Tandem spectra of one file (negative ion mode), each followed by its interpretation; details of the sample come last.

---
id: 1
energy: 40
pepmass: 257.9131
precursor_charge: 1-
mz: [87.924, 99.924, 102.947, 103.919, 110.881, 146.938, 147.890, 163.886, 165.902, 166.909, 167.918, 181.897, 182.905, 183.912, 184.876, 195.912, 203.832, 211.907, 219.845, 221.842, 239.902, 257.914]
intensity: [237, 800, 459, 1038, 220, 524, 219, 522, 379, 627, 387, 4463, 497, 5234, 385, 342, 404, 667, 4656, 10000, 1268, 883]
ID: Likely inorganic or metal-containing ion. Confidence 0.80. The spectrum may be mixed. Retention 4.7 min.

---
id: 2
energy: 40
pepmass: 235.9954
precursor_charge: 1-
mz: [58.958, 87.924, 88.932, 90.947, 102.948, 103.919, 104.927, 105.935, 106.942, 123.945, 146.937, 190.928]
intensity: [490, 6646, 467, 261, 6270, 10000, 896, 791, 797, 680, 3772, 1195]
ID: Likely inorganic or metal-containing ion. Confidence 0.80. The spectrum may be mixed. Retention 4.7 min.

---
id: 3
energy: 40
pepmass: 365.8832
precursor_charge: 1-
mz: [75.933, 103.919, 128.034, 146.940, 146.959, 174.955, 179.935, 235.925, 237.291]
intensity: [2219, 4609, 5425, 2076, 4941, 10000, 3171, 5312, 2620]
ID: Likely inorganic or metal-containing ion. Confidence 0.80. Retention 4.7 min.

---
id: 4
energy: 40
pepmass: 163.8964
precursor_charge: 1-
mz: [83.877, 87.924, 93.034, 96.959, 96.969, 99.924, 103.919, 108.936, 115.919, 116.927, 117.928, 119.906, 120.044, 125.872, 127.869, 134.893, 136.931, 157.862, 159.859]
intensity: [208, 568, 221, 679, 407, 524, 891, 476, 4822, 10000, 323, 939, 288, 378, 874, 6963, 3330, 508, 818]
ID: Likely inorganic or metal-containing ion. Confidence 0.80. Retention 4.7 min.

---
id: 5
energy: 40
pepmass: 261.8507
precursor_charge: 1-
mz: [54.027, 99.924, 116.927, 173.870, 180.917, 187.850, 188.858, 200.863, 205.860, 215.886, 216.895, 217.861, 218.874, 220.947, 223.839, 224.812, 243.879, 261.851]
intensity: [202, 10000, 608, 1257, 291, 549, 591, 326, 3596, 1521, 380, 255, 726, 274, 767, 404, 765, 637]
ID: Likely inorganic or metal-containing ion. Confidence 0.80. Retention 4.7 min.

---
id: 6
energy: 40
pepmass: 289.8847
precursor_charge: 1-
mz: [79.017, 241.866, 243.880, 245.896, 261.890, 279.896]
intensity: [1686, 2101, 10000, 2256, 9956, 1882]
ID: Likely inorganic or metal-containing ion. Confidence 0.80. Retention 4.7 min.

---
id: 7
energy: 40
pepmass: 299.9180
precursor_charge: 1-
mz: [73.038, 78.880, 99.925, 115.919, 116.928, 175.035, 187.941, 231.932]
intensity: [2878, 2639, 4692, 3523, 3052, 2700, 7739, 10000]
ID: Likely inorganic or metal-containing ion. Confidence 0.80. Retention 4.7 min.

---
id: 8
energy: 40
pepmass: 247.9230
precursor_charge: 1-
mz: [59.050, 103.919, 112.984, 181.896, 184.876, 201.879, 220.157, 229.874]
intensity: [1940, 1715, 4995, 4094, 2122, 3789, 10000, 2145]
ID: Likely inorganic or metal-containing ion. Confidence 0.80. The spectrum may be mixed. Retention 4.7 min.

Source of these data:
Sample origin: Edwardsiella tarda
Mass spectrometer: Agilent 6470A
Medium: M9 minimal medium
Time: 5 h
Treatment: control (no arginine)
Strain: ATCC 15947
Material: Bacterial cells
Sample metadata: sample source: Wild-type
Data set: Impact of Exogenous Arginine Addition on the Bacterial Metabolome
